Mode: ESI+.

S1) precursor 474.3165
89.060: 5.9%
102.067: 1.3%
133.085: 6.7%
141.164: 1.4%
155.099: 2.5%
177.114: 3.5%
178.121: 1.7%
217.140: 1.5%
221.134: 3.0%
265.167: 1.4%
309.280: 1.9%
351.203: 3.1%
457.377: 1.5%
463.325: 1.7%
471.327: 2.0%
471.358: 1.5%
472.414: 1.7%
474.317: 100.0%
Small ions: 141.164 C10H21+, 89.060 C4H9O2+. Possible markers: 89.060 (polyethylene glycol unit). No confident formula. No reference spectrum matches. Elutes at 7.6 min.

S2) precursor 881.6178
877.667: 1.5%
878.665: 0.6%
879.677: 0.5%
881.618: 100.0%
Best ion formula, uncertain: C44H90NaO15+. This ion alone may not settle the call. Elutes at 7.6 min.

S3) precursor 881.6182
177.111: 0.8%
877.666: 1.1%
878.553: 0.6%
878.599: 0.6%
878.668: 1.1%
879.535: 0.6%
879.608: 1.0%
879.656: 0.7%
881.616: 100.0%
Best ion formula, uncertain: C44H90NaO15+. This ion alone may not settle the call. Elutes at 7.6 min.

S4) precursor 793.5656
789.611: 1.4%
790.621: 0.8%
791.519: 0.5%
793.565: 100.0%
Best ion formula, uncertain: C40H82NaO13+. This ion alone may not settle the call. Elutes at 7.6 min.

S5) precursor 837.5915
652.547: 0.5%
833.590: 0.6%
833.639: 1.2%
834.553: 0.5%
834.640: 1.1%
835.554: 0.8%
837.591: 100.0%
Best ion formula, uncertain: C42H86NaO14+. This ion alone may not settle the call. Elutes at 7.6 min.

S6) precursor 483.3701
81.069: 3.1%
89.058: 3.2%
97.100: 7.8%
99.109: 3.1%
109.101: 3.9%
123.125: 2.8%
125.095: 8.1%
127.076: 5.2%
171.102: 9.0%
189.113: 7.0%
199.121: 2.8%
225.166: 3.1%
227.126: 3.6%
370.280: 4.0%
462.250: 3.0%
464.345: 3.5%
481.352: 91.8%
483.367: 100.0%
Best ion formula, uncertain: C28H51O6+. This scan alone may not settle the call. Elutes at 7.6 min.

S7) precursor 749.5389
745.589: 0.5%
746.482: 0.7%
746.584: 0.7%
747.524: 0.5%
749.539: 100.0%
Best ion formula, uncertain: C38H78NaO12+. This ion alone may not settle the call. Elutes at 7.6 min.

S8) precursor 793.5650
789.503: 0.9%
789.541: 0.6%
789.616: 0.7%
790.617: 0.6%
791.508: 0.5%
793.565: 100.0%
Best ion formula, uncertain: C40H82NaO13+. This ion alone may not settle the call. Elutes at 7.6 min.

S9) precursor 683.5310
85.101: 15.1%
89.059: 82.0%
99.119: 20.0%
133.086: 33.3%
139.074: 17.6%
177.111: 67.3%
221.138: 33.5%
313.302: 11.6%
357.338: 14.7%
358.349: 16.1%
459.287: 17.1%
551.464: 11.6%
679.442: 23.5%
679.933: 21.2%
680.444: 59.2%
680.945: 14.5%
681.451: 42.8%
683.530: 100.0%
C36H75O11+; most likely C36H74O11 as [M+H]+. No structure assigned. Elutes at 7.6 min.

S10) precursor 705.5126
89.059: 0.8% <C4H9O2+>
133.086: 0.7% <C6H13O3+>
177.111: 0.8%
701.955: 0.5%
703.496: 0.5%
705.513: 100.0% <C36H74NaO11+ precursor>
C36H74NaO11+; most likely C36H74O11 as [M+Na]+. No structure assigned. This ion alone may not settle the call. Elutes at 7.7 min.

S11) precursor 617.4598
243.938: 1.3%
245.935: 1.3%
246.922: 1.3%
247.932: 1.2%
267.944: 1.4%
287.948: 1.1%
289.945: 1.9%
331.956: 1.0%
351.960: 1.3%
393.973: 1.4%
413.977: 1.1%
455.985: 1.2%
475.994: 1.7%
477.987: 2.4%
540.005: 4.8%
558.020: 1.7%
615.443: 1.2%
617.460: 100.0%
Best ion formula, uncertain: C32H66NaO9+. This ion alone may not settle the call. Elutes at 7.7 min.

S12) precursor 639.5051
89.059: 55.1%
133.086: 78.1%
161.117: 14.2% <C8H17O3+>
177.115: 40.2%
265.161: 12.2%
283.174: 10.5% <C12H27O7+>
311.293: 10.4% <C20H39O2+>
313.308: 18.4%
314.311: 12.7%
357.335: 12.4% <C22H45O3+>
358.340: 12.5%
415.254: 14.7% <C18H39O10+>
484.374: 8.7%
635.928: 14.0%
636.428: 15.0%
637.421: 24.4%
637.936: 12.0%
639.503: 100.0% <C34H71O10+ precursor>
Best ion formula, uncertain: C34H71O10+. Elutes at 7.7 min.
Structure candidates for C34H70O10 [M+H]+, most likely first: CCCCCCCCCCCCCCCCOCCOCCOCCOCCOCCOCCOCCOCCOCCO 0.20; CC(C)(C)OCCCCCCCCCCCCCCOCCOCCOCCOCCOCCOCCOCCOCCO 0.04; none of these 0.76

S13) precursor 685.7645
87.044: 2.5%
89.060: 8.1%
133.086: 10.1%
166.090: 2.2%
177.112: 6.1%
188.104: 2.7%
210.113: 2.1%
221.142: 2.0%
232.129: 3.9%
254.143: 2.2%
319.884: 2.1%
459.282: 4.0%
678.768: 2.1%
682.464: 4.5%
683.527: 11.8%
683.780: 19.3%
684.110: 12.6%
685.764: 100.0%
Small ions: 133.086 C6H13O3+, 89.060 C4H9O2+, 87.044 C4H7O2+. Possible markers: 133.086 (polyethylene glycol unit), 89.060 (polyethylene glycol unit). No confident formula. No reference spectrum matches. Elutes at 7.7 min.

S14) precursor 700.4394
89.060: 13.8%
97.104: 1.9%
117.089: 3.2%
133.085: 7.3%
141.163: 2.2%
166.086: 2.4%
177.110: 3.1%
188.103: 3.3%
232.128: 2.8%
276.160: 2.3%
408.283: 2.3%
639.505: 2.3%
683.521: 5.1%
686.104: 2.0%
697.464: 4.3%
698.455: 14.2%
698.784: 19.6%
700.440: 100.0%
Small ions: 141.163 C10H21+, 133.085 C6H13O3+, 89.060 C4H9O2+. Possible markers: 133.085 (polyethylene glycol unit), 89.060 (polyethylene glycol unit). No confident formula. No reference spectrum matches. Elutes at 7.7 min.

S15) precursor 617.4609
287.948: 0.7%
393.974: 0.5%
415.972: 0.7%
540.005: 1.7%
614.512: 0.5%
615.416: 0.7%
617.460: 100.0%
Best ion formula, uncertain: C32H66NaO9+. This ion alone may not settle the call. Elutes at 7.7 min.

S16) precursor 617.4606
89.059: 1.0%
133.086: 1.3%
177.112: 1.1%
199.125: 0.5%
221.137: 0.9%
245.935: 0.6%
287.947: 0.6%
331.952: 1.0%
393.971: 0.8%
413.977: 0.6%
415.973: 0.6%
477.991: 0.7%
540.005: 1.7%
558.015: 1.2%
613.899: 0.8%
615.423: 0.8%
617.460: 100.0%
The ion is C32H66NaO9+. This ion alone may not settle the call. Elutes at 7.7 min.

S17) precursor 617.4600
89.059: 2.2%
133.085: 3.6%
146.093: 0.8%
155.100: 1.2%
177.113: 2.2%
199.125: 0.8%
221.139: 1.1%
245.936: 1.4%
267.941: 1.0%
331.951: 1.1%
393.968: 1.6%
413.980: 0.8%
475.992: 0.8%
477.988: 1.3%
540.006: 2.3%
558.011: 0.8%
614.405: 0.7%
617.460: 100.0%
Best ion formula, uncertain: C32H66NaO9+. This ion alone may not settle the call. Elutes at 7.7 min.

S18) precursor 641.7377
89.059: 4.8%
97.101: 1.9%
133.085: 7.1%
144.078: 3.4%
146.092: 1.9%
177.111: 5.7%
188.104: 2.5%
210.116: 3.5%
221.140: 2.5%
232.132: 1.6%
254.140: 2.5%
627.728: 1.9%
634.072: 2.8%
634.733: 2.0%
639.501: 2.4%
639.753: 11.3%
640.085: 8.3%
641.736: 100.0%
Small ions: 146.092 C5H12N3O2+, 133.085 C6H13O3+, 97.101 C7H13+, 89.059 C4H9O2+. Possible markers: 133.085 (polyethylene glycol unit), 89.059 (polyethylene glycol unit). No confident formula. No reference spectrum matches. Elutes at 7.7 min.

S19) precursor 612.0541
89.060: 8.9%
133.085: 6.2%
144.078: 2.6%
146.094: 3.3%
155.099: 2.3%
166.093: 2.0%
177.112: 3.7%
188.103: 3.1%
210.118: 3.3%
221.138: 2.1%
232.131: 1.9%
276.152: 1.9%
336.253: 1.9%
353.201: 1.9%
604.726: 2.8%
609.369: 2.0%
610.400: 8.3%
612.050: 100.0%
Small ions: 89.060 C4H9O2+. Possible markers: 89.060 (polyethylene glycol unit). No confident formula. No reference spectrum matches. Elutes at 7.8 min.

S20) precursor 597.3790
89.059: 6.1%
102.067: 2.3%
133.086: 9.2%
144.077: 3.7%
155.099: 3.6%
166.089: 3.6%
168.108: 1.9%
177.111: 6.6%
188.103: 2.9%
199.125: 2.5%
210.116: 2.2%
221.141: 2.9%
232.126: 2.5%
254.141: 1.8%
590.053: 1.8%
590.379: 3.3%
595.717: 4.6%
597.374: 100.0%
Small ions: 133.086 C6H13O3+, 89.059 C4H9O2+. Possible markers: 133.086 (polyethylene glycol unit), 89.059 (polyethylene glycol unit). No confident formula. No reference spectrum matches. Elutes at 7.8 min.

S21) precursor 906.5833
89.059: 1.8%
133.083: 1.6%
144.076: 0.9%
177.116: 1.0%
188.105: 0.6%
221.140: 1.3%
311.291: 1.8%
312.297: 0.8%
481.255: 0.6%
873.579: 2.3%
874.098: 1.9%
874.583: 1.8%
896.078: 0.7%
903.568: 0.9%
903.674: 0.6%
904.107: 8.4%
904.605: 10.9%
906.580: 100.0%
Small ions: 144.076 C5H10N3O2+, 89.059 C4H9O2+. Possible markers: 89.059 (polyethylene glycol unit). No confident formula. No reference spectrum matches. Elutes at 7.8 min.

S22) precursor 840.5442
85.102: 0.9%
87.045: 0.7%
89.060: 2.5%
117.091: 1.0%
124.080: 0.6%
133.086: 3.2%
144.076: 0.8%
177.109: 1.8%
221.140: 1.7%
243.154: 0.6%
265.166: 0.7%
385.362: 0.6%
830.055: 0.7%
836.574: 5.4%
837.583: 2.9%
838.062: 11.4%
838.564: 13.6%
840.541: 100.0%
Small ions: 144.076 C5H10N3O2+, 133.086 C6H13O3+, 117.091 C6H13O2+, 89.060 C4H9O2+. Possible markers: 133.086 (polyethylene glycol unit), 89.060 (polyethylene glycol unit). No confident formula. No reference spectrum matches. Elutes at 7.8 min.

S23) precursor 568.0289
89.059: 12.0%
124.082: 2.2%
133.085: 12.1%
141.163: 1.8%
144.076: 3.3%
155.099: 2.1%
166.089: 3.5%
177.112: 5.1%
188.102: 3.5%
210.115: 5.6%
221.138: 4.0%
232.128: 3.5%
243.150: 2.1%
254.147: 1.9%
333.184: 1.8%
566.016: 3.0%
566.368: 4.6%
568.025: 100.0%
Small ions: 144.076 C5H10N3O2+, 89.059 C4H9O2+. Possible markers: 89.059 (polyethylene glycol unit). No confident formula. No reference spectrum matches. Elutes at 7.8 min.

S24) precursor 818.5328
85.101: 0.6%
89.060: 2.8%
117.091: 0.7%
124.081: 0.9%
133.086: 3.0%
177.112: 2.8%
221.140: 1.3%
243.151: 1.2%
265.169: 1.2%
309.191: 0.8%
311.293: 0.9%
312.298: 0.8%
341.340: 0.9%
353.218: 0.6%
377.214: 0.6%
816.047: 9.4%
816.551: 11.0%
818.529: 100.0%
Best ion formula, uncertain: C46H77NO9P+. This scan alone may not settle the call. Elutes at 7.8 min.

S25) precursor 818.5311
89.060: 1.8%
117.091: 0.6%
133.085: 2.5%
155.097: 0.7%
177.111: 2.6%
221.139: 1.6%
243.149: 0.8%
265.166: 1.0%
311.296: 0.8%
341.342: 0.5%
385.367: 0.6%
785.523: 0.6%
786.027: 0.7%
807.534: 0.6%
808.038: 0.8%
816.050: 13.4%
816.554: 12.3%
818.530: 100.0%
Best ion formula, uncertain: C46H77NO9P+. This scan alone may not settle the call. Elutes at 7.8 min.
